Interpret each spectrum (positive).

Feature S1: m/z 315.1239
m/z 299.0464 intensidad 3
m/z 298.1540 intensidad 4
m/z 298.1294 intensidad 3
m/z 297.1520 intensidad 12
m/z 280.1967 intensidad 4
m/z 280.1429 intensidad 3
m/z 279.1954 intensidad 4
m/z 268.2667 intensidad 3
m/z 240.9099 intensidad 3
m/z 236.1507 intensidad 3
m/z 234.1178 intensidad 3
m/z 229.0770 intensidad 3
m/z 225.0673 intensidad 3
m/z 223.1030 intensidad 3
m/z 222.1285 intensidad 4
m/z 211.0623 intensidad 3
m/z 209.0515 intensidad 4
m/z 183.0868 intensidad 3
m/z 177.1554 intensidad 3
m/z 170.0882 intensidad 3
m/z 160.1841 intensidad 3
m/z 159.0797 intensidad 3
m/z 150.0621 intensidad 10
m/z 149.0609 intensidad 100 C9H9O2+
m/z 143.0825 intensidad 4
m/z 127.0831 intensidad 3
m/z 127.0563 intensidad 3
m/z 123.1182 intensidad 3
m/z 115.0783 intensidad 3
m/z 109.0671 intensidad 4
m/z 105.0336 intensidad 34 C7H5O+
m/z 99.9853 intensidad 3
m/z 99.0800 intensidad 3
m/z 96.0822 intensidad 3
m/z 93.0686 intensidad 6
m/z 81.0715 intensidad 4
Result: Tentatively Diethylene glycol dibenzoate, O=C(OCCOCCOC(=O)c1ccccc1)c1ccccc1 or a related isomer (C18H18O5, [M+H]+). Retention 248 s.
Structure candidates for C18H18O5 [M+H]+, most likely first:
Diethylene glycol dibenzoate, O=C(OCCOCCOC(=O)c1ccccc1)c1ccccc1 (0.46)
something else (0.54)

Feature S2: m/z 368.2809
m/z 368.2820 intensidad 100 precursor
m/z 366.1428 intensidad 4
m/z 317.1795 intensidad 2
m/z 309.2188 intensidad 7
m/z 295.1266 intensidad 1
m/z 271.1085 intensidad 2
m/z 263.0825 intensidad 1
m/z 253.2080 intensidad 1
m/z 238.1002 intensidad 2
m/z 227.1305 intensidad 3
m/z 210.0468 intensidad 1
m/z 207.1750 intensidad 3 C14H23O+
m/z 191.1025 intensidad 1
m/z 190.1689 intensidad 2
m/z 189.1643 intensidad 4 C14H21+
m/z 165.1607 intensidad 2
m/z 165.1304 intensidad 2
m/z 161.1351 intensidad 1
m/z 157.0522 intensidad 2
m/z 153.0646 intensidad 1
m/z 149.0983 intensidad 1
m/z 144.1035 intensidad 6 C7H14NO2+
m/z 144.0845 intensidad 2
m/z 133.1026 intensidad 3 C10H13+
m/z 124.1203 intensidad 2
m/z 123.1174 intensidad 5 C9H15+
m/z 119.0871 intensidad 2
m/z 117.0696 intensidad 2
m/z 109.1023 intensidad 2
m/z 104.0455 intensidad 1
m/z 93.0711 intensidad 2 C7H9+
m/z 86.0311 intensidad 2
m/z 85.0285 intensidad 46 C4H5O2+
m/z 83.0849 intensidad 3
m/z 81.0696 intensidad 3 C6H9+
m/z 79.0552 intensidad 2 C6H7+
Result: Composition C21H38NO4+; not identified further. This scan alone may not settle the call. Retention 248 s.

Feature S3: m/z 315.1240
m/z 296.1565 intensidad 3
m/z 295.2256 intensidad 2
m/z 295.0963 intensidad 2
m/z 290.1384 intensidad 2
m/z 279.2072 intensidad 3
m/z 278.2456 intensidad 2
m/z 267.8991 intensidad 3
m/z 264.1582 intensidad 2
m/z 235.1114 intensidad 2
m/z 234.9536 intensidad 2
m/z 221.1578 intensidad 2
m/z 220.0890 intensidad 2
m/z 218.1022 intensidad 2
m/z 209.0647 intensidad 8
m/z 196.1814 intensidad 2
m/z 193.0964 intensidad 3
m/z 179.0664 intensidad 2
m/z 170.0631 intensidad 3
m/z 165.0911 intensidad 3
m/z 164.1111 intensidad 3
m/z 161.1096 intensidad 2
m/z 160.9908 intensidad 3
m/z 150.0653 intensidad 18
m/z 149.0603 intensidad 100 C9H9O2+
m/z 137.1396 intensidad 3
m/z 137.0967 intensidad 4
m/z 134.1072 intensidad 2
m/z 123.1217 intensidad 3
m/z 105.0343 intensidad 27 C7H5O+
m/z 99.0814 intensidad 6 C6H11O+
m/z 97.0663 intensidad 4 C6H9O+
m/z 95.0897 intensidad 2
m/z 91.0538 intensidad 2
m/z 85.0643 intensidad 5 C5H9O+
Result: Likely formula C18H18O5 ([M+H]+, ion C18H19O5+). This scan alone may not settle the call. Retention 249 s.
Structure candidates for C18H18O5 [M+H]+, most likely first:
Diethylene glycol dibenzoate, O=C(OCCOCCOC(=O)c1ccccc1)c1ccccc1 (0.39)
something else (0.61)

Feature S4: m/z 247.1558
m/z 245.1169 intensidad 3
m/z 239.0754 intensidad 5
m/z 237.0612 intensidad 3
m/z 233.0716 intensidad 3
m/z 230.1557 intensidad 3
m/z 228.2329 intensidad 3
m/z 217.2008 intensidad 2
m/z 215.1909 intensidad 3
m/z 209.1501 intensidad 4
m/z 207.0542 intensidad 2
m/z 206.0722 intensidad 5
m/z 193.1214 intensidad 3
m/z 191.0944 intensidad 6
m/z 188.1237 intensidad 3
m/z 187.0305 intensidad 3
m/z 179.0038 intensidad 2
m/z 165.0902 intensidad 3
m/z 160.1143 intensidad 5
m/z 156.9933 intensidad 4
m/z 155.0710 intensidad 9
m/z 153.0724 intensidad 3
m/z 147.1191 intensidad 3
m/z 146.0952 intensidad 4
m/z 145.0894 intensidad 18
m/z 139.0500 intensidad 3
m/z 135.0282 intensidad 13
m/z 128.9884 intensidad 4
m/z 124.0870 intensidad 3
m/z 117.0173 intensidad 19
m/z 108.0348 intensidad 4
m/z 107.0371 intensidad 9
m/z 99.0020 intensidad 3
m/z 91.0305 intensidad 3
m/z 90.0193 intensidad 5
m/z 89.0230 intensidad 100 C3H5O3+
m/z 89.0022 intensidad 4
Result: Likely formula C12H22O5 ([M+H]+, ion C12H23O5+). This scan alone may not settle the call. Retention 251 s.
Structure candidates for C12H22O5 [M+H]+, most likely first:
butyl 2-(2-butoxy-2-oxoethoxy)acetate, CCCCOC(=O)COCC(=O)OCCCC (0.21)
dibutyl (s)-malate, CCCCOC(=O)CC(O)C(=O)OCCCC (0.08)
something else (0.71)

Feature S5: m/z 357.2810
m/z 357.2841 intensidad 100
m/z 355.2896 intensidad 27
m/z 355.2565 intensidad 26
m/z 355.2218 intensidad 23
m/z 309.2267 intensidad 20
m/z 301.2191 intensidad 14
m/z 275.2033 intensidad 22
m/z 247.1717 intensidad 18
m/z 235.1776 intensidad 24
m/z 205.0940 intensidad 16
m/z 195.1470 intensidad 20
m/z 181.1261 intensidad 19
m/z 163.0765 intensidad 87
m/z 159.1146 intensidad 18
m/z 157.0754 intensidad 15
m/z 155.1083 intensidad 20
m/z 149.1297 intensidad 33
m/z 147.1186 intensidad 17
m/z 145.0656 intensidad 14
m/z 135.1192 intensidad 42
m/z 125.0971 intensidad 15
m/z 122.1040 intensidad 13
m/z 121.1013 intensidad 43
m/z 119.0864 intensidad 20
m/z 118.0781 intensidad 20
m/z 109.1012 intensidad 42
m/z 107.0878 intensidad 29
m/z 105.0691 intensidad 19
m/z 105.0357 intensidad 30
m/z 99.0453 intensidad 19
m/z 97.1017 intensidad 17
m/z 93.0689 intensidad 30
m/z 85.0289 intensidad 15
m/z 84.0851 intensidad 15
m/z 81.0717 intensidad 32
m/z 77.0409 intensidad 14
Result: Mass differences fit C4H8 to 301.2191. Low-mass fragments fit 149.1297 C6H17N2O2+, 125.0971 C8H13O+, 121.1013 C9H13+, 119.0864 C9H11+, 109.1012 C8H13+, 99.0453 C5H7O2+, 97.1017 C7H13+, 85.0289 C4H5O2+. Retention 252 s.

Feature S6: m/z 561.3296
m/z 559.3173 intensidad 37
m/z 544.3184 intensidad 25
m/z 543.3172 intensidad 100 C28H47O10+ (H2O lost)
m/z 526.3197 intensidad 18
m/z 525.3052 intensidad 48
m/z 401.2203 intensidad 47 C20H33O8+
m/z 389.2195 intensidad 14 C19H33O8+
m/z 387.2392 intensidad 45 C20H35O7+
m/z 383.2071 intensidad 17 C20H31O7+
m/z 373.2236 intensidad 39 C19H33O7+
m/z 369.2318 intensidad 47
m/z 356.2195 intensidad 24
m/z 355.2131 intensidad 53 C19H31O6+
m/z 305.1717 intensidad 15
m/z 245.1404 intensidad 31 C12H21O5+
m/z 231.1239 intensidad 14 C11H19O5+
m/z 228.1324 intensidad 14
m/z 227.1272 intensidad 77
m/z 213.1141 intensidad 49 C11H17O4+
m/z 208.1297 intensidad 15
m/z 189.1151 intensidad 15
m/z 175.0957 intensidad 17
m/z 171.0994 intensidad 17
m/z 145.1003 intensidad 14
m/z 139.0743 intensidad 17
m/z 135.0820 intensidad 16 C9H11O+
m/z 127.0739 intensidad 15
m/z 126.1016 intensidad 21
m/z 125.0974 intensidad 77 C8H13O+
m/z 121.1020 intensidad 20 C9H13+
m/z 111.0807 intensidad 44 C7H11O+
m/z 107.0873 intensidad 20
m/z 97.1014 intensidad 71 C7H13+
m/z 95.0850 intensidad 25
m/z 93.0674 intensidad 14
m/z 83.0857 intensidad 38 C6H11+
Result: Tentative composition C28H49O11+. Retention 253 s.

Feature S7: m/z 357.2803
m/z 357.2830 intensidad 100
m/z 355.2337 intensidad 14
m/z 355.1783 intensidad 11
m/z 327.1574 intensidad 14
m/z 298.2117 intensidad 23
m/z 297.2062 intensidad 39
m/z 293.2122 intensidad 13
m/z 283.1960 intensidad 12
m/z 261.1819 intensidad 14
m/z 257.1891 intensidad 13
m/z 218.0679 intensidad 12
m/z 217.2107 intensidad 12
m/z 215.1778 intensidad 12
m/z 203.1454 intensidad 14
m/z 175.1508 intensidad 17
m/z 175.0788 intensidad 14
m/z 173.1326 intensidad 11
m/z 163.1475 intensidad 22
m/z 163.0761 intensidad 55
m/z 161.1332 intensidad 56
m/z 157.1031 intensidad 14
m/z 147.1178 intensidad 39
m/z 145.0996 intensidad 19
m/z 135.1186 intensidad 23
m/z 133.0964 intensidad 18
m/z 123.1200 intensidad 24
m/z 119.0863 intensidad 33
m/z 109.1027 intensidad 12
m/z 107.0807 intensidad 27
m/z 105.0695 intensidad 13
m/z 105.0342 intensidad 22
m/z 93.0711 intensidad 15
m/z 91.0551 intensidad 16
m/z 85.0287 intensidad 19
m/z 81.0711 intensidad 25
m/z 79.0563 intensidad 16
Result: Low-mass fragments fit 173.1326 C13H17+, 161.1332 C12H17+, 147.1178 C11H15+, 119.0863 C9H11+, 93.0711 C7H9+, 91.0551 C7H7+, 85.0287 C4H5O2+. Often a marker: 91.0551 (benzyl or tropylium); isomers are possible. Retention 253 s.

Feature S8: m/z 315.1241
m/z 298.2831 intensidad 6
m/z 290.1614 intensidad 3
m/z 279.1931 intensidad 6
m/z 278.2204 intensidad 3
m/z 277.2062 intensidad 4
m/z 271.1753 intensidad 3
m/z 267.0707 intensidad 3
m/z 264.2386 intensidad 3
m/z 262.2650 intensidad 3
m/z 250.2536 intensidad 4
m/z 245.2349 intensidad 4
m/z 183.1038 intensidad 5
m/z 175.1142 intensidad 3
m/z 166.0920 intensidad 5
m/z 154.0734 intensidad 3
m/z 150.0648 intensidad 12
m/z 149.1196 intensidad 3
m/z 149.0598 intensidad 100 C9H9O2+
m/z 143.1185 intensidad 3
m/z 141.0695 intensidad 3
m/z 139.0324 intensidad 4
m/z 135.1182 intensidad 3
m/z 133.1012 intensidad 4 C10H13+
m/z 125.0999 intensidad 4
m/z 125.0654 intensidad 3
m/z 121.1016 intensidad 4 C9H13+
m/z 109.0657 intensidad 3
m/z 107.0890 intensidad 6
m/z 106.0394 intensidad 4
m/z 105.0345 intensidad 22 C7H5O+
m/z 95.0888 intensidad 6
m/z 91.0559 intensidad 3
m/z 83.0856 intensidad 3
m/z 81.0696 intensidad 3
m/z 77.9382 intensidad 3
m/z 77.0386 intensidad 4
Result: Likely formula C18H18O5 ([M+H]+, ion C18H19O5+). Retention 254 s.
Structure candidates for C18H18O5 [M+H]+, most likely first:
Diethylene glycol dibenzoate, O=C(OCCOCCOC(=O)c1ccccc1)c1ccccc1 (0.44)
something else (0.56)

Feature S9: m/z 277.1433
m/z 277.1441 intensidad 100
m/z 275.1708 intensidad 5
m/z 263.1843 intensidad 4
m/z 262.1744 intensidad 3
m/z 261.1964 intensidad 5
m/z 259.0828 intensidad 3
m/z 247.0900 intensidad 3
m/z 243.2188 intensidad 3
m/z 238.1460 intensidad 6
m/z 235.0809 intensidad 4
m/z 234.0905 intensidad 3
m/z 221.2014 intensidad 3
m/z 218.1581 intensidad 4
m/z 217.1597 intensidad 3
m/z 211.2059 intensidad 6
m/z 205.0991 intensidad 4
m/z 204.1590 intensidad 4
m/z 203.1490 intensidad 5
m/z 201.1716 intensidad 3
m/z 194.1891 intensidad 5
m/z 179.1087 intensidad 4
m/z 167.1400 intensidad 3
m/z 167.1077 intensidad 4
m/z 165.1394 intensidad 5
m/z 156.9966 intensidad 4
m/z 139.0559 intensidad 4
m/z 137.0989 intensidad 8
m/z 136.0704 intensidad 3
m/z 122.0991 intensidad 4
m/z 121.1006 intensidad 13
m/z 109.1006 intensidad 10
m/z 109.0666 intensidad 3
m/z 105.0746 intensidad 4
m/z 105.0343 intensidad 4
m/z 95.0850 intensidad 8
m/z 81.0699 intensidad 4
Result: Tentative composition C14H22NaO4+. Another ion of the same compound would help confirm this. Retention 255 s.

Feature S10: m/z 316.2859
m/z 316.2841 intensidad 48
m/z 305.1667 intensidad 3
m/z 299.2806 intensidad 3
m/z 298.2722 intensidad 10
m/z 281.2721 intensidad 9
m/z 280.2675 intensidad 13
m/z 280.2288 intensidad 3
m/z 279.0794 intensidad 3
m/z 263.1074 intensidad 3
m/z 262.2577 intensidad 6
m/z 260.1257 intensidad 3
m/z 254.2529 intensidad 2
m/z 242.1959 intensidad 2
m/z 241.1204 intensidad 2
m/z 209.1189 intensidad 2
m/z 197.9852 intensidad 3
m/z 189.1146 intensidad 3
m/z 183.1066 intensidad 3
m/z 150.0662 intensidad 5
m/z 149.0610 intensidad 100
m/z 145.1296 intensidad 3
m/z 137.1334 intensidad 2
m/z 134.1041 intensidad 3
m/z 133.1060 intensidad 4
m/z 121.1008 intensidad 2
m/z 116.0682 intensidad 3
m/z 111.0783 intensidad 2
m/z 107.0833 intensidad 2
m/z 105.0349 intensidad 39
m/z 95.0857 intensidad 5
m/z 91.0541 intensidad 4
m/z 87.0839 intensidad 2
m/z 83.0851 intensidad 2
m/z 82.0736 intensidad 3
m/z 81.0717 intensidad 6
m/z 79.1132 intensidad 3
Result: Composition C18H38NO3+; not identified further. This scan alone may not settle the call. Retention 255 s.

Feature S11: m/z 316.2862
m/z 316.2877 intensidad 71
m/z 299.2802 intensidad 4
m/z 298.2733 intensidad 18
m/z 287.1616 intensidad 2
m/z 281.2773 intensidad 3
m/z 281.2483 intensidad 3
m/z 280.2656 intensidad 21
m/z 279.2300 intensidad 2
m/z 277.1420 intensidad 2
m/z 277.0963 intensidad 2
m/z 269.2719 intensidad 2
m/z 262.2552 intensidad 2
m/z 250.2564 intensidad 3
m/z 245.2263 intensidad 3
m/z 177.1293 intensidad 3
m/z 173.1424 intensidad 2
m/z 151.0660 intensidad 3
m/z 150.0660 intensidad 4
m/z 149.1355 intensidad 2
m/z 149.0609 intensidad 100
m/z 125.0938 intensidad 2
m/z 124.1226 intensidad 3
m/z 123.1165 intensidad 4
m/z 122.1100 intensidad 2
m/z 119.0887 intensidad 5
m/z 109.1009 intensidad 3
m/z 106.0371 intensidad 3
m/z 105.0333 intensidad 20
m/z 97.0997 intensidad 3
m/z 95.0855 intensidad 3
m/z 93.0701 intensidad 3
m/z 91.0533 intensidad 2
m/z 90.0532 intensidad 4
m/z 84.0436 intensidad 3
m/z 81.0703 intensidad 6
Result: Likely formula C18H37NO3 ([M+H]+, ion C18H38NO3+). Retention 255 s.

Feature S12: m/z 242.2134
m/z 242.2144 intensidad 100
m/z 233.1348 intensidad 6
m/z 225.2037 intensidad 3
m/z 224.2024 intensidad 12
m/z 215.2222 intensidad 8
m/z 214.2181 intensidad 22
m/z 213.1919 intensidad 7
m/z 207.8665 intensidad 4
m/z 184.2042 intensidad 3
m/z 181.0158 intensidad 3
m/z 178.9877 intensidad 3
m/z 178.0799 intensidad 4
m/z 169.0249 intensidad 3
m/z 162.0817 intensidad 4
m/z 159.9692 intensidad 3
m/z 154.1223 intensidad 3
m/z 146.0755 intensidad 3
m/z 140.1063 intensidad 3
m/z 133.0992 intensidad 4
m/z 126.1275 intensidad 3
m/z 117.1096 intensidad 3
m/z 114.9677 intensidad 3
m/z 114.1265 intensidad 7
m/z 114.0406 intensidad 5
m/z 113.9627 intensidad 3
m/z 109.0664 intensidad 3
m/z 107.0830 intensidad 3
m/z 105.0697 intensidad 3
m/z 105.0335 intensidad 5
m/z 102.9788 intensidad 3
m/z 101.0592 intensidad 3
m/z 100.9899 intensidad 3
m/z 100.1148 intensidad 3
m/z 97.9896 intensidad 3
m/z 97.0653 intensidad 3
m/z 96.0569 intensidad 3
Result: Mass differences fit H2O to 224.2024, CO to 214.2181. Low-mass fragments fit 97.0653 C6H9O+. Retention 256 s.

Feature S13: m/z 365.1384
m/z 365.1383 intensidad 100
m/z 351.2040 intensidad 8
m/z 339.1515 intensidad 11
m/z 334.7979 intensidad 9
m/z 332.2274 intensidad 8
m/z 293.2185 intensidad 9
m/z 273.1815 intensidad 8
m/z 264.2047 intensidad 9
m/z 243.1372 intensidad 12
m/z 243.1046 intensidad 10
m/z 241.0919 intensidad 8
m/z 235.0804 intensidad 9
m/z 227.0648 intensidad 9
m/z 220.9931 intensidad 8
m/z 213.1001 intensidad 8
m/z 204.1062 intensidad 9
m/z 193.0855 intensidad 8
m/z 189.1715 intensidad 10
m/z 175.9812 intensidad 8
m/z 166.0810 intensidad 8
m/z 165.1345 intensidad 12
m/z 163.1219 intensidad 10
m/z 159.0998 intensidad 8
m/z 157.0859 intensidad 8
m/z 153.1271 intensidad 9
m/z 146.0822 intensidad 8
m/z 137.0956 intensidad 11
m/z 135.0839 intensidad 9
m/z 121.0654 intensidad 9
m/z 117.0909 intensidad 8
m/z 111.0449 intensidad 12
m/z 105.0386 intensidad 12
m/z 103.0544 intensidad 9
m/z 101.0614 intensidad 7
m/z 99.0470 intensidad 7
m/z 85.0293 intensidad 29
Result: Tentative composition C20H22NaO5+. This scan alone may not settle the call. Retention 256 s.

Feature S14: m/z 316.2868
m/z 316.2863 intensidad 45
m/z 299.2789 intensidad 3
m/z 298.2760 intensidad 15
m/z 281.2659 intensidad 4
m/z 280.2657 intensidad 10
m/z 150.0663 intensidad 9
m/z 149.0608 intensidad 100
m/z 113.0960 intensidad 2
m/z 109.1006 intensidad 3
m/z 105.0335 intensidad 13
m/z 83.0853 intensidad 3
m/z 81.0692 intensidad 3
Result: Likely formula C18H37NO3 ([M+H]+, ion C18H38NO3+). Retention 256 s.

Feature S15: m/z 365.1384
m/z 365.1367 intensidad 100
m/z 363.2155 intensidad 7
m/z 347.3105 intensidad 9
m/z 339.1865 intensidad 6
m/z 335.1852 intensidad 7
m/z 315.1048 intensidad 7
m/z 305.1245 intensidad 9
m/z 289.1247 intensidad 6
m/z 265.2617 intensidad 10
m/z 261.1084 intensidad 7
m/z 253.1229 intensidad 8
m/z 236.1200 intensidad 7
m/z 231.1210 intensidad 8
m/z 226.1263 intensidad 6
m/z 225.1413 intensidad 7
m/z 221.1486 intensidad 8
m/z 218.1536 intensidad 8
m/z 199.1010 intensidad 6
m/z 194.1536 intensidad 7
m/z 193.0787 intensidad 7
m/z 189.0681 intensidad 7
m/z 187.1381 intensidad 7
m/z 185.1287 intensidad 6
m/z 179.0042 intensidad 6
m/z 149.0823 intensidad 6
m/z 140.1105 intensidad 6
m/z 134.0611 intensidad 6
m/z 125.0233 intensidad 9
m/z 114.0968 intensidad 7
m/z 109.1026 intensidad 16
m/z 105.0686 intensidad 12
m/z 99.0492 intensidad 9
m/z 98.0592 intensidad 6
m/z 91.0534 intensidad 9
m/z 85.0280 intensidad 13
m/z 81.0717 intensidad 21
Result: Tentative composition C20H22NaO5+. This scan alone may not settle the call. Retention 257 s.

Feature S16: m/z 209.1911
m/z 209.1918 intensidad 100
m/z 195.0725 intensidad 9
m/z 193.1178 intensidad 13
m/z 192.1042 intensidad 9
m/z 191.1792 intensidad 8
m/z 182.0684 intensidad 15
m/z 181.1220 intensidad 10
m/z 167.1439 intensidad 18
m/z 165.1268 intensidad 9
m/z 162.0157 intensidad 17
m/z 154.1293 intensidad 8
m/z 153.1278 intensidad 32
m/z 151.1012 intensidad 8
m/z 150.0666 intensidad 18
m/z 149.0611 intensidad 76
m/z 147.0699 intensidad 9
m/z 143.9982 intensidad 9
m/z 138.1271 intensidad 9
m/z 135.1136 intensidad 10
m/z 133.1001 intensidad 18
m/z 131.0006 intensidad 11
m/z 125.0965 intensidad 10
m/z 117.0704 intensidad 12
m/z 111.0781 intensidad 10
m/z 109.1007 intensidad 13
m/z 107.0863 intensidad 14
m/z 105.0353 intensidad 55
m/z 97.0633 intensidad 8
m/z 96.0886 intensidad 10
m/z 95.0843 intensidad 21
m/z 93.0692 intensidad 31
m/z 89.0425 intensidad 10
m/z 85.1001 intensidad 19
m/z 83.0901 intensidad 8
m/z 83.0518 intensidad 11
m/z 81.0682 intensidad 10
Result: Tentative composition C14H25O+. Much of the strong signal is not assigned to this ion. Retention 257 s.

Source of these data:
Sample origin: Homo sapiens
Instrument: maXis
Treatment: antibiotic use within <6 months
Clinical group: vaginal birth
Material: stool
Extract: 90% EtOH
Data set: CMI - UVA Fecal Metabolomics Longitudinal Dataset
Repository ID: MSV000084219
